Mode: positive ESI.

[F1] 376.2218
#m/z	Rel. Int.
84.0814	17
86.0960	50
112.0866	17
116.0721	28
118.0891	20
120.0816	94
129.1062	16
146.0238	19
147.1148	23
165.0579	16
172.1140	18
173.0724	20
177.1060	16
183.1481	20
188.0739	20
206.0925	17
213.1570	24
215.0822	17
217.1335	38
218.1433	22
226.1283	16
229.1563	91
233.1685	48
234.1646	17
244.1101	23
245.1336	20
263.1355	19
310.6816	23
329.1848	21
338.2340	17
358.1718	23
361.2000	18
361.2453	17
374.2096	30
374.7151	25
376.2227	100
Tentative composition C20H30N3O4+. RT = 2.9 min

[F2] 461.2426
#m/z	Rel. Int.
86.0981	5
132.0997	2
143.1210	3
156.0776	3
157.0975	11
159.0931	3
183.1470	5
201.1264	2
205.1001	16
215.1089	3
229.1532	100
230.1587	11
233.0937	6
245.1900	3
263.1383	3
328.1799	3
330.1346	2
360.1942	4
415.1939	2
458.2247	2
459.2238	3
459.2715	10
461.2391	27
Ion C20H37N4O6S+, likely [M+H]+ of C20H36N4O6S; structure open. RT = 2.9 min

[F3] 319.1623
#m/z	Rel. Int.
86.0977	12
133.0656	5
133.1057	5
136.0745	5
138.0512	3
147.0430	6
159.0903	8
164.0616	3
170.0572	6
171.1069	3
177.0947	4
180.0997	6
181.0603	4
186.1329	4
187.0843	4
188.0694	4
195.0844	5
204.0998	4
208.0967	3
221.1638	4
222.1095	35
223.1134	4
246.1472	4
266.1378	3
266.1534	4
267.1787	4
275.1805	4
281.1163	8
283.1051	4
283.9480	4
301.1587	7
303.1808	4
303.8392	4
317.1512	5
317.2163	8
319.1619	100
Tentative composition C15H24N2NaO4+. RT = 2.9 min

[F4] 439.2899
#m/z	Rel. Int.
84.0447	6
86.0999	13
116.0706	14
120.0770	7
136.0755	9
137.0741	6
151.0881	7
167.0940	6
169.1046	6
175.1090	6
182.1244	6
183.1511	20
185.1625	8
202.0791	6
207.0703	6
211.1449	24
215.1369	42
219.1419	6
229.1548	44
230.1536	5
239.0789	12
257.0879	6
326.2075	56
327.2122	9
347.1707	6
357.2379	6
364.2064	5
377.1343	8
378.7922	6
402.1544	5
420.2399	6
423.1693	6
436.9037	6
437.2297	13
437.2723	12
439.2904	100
Tentative composition C22H39N4O5+. Confidence 0.58. RT = 2.9 min.
Fragment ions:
439.2904: precursor
357.2379: C18H33N2O5+ loss of C4H6N2
326.2075: C16H28N3O4+ loss of C6H11NO
257.0879: C9H13N4O5+ loss of C13H26
230.1536: C15H20NO+
229.1548: C11H21N2O3+
211.1449: C11H19N2O2+
202.0791: C16H10+•
175.1090: C7H15N2O3+
167.0940: C9H13NO2+•
136.0755: C8H10NO+
120.0770: C3H10N3O2+
116.0706: C5H10NO2+
84.0447: C4H6NO+
Candidates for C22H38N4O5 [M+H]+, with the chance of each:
CC(C)CC(N)C(=O)N1CCCC1C(=O)N1CCCC1C(=O)NC(CC(C)C)C(=O)O (0.10)
other (0.90)

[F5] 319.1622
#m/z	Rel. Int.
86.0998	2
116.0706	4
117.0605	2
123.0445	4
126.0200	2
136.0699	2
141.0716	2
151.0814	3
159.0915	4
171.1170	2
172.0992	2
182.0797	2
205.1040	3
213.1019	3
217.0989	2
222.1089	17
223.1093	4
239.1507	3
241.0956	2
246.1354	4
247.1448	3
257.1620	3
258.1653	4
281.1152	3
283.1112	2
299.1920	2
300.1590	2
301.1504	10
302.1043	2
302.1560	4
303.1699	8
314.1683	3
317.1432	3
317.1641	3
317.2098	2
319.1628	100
Tentative composition C15H24N2NaO4+. This scan alone may not settle the call. RT = 3.0 min

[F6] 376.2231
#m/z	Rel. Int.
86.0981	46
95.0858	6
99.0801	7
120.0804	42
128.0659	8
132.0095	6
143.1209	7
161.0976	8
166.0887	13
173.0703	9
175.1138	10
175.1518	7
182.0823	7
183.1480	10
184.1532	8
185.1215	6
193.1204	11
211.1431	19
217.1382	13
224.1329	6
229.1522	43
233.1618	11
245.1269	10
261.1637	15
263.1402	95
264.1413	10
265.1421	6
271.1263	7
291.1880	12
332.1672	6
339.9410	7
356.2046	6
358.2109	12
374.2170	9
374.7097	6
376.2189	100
By mass alone: 120.0804 C8H10N+, 95.0858 C7H11+. Commonly read as 120.0804 (phenylalanine immonium), though other structures fit. Formula: undetermined. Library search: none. RT = 3.0 min

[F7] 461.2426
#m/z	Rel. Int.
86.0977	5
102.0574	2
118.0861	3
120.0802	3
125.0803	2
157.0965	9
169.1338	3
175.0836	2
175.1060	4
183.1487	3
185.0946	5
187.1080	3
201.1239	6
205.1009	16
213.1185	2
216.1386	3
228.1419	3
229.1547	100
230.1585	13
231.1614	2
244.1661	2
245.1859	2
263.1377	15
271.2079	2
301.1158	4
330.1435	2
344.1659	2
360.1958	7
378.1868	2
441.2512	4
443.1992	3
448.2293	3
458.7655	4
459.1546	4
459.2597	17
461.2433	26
Ion C20H37N4O6S+, likely [M+H]+ of C20H36N4O6S; structure open. Likely class: Carboxylic acids and derivatives. This scan alone may not settle the call. Confidence 0.86. RT = 3.0 min.
Fragment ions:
461.2433: precursor
360.1958: C16H30N3O4S+ loss of C4H7NO2
263.1377: C14H19N2O3+ loss of C6H18N2O3S
229.1547: C11H21N2O3+
201.1239: C9H17N2O3+
157.0965: C7H13N2O2+

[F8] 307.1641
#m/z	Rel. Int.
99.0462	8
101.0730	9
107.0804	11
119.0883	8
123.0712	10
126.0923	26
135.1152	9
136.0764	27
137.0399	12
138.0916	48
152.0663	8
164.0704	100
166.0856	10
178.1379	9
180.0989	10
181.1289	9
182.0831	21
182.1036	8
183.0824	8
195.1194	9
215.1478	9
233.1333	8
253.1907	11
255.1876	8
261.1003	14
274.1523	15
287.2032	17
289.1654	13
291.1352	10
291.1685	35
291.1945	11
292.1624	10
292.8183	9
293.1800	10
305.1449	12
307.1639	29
Tentative composition C16H23N2O4+. This scan alone may not settle the call. Confidence 0.75. RT = 3.0 min.
Fragment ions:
307.1639: precursor
291.1352: C15H19N2O4+ loss of CH4
261.1003: C14H15NO4+•
166.0856: C9H12NO2+ loss of C7H11NO2
164.0704: C9H10NO2+ loss of C7H13NO2
138.0916: C8H12NO+ loss of C8H11NO3
136.0764: C8H10NO+ loss of C8H13NO3
126.0923: C7H12NO+ loss of C9H11NO3

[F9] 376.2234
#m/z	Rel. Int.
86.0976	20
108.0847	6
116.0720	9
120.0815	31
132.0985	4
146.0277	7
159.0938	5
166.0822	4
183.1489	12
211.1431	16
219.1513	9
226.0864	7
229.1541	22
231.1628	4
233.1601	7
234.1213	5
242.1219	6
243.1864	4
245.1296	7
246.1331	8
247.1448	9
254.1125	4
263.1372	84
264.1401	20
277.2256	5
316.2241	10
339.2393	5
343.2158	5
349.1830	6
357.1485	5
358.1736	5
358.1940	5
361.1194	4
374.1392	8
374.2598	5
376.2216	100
Ion C20H30N3O4+, likely [M+H]+ of C20H29N3O4; structure open. RT = 3.0 min

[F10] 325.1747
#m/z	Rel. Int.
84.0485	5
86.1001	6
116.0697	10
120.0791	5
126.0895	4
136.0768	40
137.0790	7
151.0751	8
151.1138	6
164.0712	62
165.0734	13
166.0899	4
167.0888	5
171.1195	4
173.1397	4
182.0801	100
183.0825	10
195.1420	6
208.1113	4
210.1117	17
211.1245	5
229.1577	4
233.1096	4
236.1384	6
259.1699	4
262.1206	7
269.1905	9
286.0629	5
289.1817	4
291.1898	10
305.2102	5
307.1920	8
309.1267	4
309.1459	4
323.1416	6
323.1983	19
Tentative composition C16H25N2O5+. This ion alone may not settle the call. RT = 3.0 min

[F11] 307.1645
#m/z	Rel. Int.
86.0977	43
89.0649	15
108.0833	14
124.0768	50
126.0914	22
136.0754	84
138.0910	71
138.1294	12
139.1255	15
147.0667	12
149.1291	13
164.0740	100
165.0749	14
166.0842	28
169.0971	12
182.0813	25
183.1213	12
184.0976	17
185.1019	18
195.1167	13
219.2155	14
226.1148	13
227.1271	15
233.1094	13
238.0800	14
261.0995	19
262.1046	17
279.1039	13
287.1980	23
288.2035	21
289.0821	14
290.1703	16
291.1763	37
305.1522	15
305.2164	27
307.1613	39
Tentative composition C16H23N2O4+. RT = 3.0 min

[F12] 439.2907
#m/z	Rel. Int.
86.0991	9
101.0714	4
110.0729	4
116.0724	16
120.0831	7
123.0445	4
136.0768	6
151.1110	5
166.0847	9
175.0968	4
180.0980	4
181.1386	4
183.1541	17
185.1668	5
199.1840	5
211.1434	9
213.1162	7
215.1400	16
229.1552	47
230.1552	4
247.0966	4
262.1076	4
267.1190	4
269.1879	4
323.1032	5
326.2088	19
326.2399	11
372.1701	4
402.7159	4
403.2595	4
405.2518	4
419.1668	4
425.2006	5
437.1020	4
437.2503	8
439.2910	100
Tentative composition C22H39N4O5+. Confidence 0.80. RT = 3.0 min.
Fragment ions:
439.2910: precursor
405.2518: C21H33N4O4+ loss of CH6O
326.2088: C16H28N3O4+ loss of C6H11NO
269.1879: C14H25N2O3+ loss of C8H14N2O2
230.1552: C15H20NO+
229.1552: C11H21N2O3+
215.1400: C10H19N2O3+
213.1162: C14H15NO+•
211.1434: C11H19N2O2+
180.0980: C5H14N3O4+
175.0968: C8H15O4+
151.1110: C10H15O+
136.0768: C8H10NO+
123.0445: C7H7O2+
101.0714: C4H9N2O+
Candidates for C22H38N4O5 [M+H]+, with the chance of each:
CC(C)CC(N)C(=O)N1CCCC1C(=O)N1CCCC1C(=O)NC(CC(C)C)C(=O)O (0.06)
CCC(C)C(N)C(=O)N1CCCC1C(=O)N1CCCC1C(=O)NC(C(=O)O)C(C)CC (in silico) (0.04)
other (0.90)

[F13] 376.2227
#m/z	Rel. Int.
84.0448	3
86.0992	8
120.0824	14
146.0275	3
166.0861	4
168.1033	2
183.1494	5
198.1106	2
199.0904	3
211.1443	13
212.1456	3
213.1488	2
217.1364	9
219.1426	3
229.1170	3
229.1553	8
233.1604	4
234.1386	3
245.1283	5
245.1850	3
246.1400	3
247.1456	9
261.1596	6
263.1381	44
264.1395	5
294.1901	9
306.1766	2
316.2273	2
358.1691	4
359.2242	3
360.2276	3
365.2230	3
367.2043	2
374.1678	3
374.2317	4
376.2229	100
Ion C20H30N3O4+, likely [M+H]+ of C20H29N3O4; structure open. Confidence 0.81. RT = 3.0 min.
Fragment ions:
376.2229: precursor
263.1381: C14H19N2O3+ loss of C6H11NO
261.1596: C15H21N2O2+ loss of C5H9NO2
247.1456: C14H19N2O2+ loss of C6H11NO2
245.1850: C12H25N2O3+ loss of C8H5NO
245.1283: C14H17N2O2+ loss of C6H13NO2
229.1553: C11H21N2O3+ loss of C9H9NO
211.1443: C11H19N2O2+ loss of C9H11NO2
183.1494: C10H19N2O+ loss of C10H11NO3
166.0861: C9H12NO2+
84.0448: C4H6NO+
Candidates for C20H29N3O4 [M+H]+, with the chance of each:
Leu-Pro-Phe, CC(C)CC(N)C(=O)N1CCCC1C(=O)NC(Cc1ccccc1)C(=O)O (0.15)
Phe-Pro-Ile, CCC(C)C(NC(=O)C1CCCN1C(=O)C(N)Cc1ccccc1)C(=O)O (0.13)
Ile-Pro-Phe, CCC(C)C(N)C(=O)N1CCCC1C(=O)NC(Cc1ccccc1)C(=O)O (0.10)
Ile-Phe-Pro, CCC(C)C(N)C(=O)NC(Cc1ccccc1)C(=O)N1CCCC1C(=O)O (0.06)
CC(C)CC(N)C(=O)N1CCC(C(=O)NC(C(=O)O)c2ccccc2)CC1 (0.05)
other (0.51)

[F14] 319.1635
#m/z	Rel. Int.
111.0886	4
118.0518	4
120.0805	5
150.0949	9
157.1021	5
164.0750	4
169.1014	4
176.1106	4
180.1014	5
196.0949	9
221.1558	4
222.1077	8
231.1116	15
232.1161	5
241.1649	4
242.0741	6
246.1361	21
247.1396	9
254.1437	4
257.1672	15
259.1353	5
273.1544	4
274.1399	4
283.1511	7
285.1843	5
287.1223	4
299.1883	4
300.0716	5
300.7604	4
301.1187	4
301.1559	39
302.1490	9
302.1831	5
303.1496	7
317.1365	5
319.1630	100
Tentative formulas, best first: C17H23N2O4+ (score 0.80, explains 36%). The first would be C17H22N2O4 as [M+H]+. If C17H23N2O4+: peaks explained: 301.1559 C17H21N2O3+, 231.1116 C13H15N2O2+, 180.1014 C10H14NO2+, 169.1014 C13H13+, 157.1021 C12H13+, 120.0805 C8H10N+. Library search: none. RT = 3.0 min

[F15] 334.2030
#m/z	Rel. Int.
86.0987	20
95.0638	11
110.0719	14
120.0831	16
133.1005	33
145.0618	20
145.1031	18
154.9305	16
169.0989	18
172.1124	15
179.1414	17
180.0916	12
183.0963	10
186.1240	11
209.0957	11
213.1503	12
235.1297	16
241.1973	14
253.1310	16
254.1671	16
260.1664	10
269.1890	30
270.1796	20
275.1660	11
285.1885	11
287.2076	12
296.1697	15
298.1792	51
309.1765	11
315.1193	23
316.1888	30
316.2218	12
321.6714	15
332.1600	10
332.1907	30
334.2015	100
Tentative composition C19H28NO4+. This scan alone may not settle the call. RT = 3.0 min

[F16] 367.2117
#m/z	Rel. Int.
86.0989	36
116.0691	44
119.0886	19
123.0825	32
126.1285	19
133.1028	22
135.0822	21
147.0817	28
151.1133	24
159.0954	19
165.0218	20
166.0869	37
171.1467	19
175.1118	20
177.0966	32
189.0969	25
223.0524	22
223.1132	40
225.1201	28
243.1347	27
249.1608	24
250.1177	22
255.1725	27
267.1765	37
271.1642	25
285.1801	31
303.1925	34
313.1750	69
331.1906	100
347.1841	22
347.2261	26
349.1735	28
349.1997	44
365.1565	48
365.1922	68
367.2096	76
Precursor loses 2 H2O to 331.1906. By mass alone: 126.1285 C8H16N+. Formula: undetermined. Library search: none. RT = 3.0 min

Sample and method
Organism or sample type: Mus musculus
MS platform: maXis
Study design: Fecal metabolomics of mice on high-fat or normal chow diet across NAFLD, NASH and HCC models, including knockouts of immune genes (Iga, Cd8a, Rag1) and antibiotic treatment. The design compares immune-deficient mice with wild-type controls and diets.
Run details: material: feces; health: NASH driven HCC, TGFbrko; strain: FVB; extract: ethanol-water (9:1); treatment: high-fat diet; method: reverse phase C18, ESI positive, maXis Impact HD; antibiotics: none; time: 5 months
Dataset: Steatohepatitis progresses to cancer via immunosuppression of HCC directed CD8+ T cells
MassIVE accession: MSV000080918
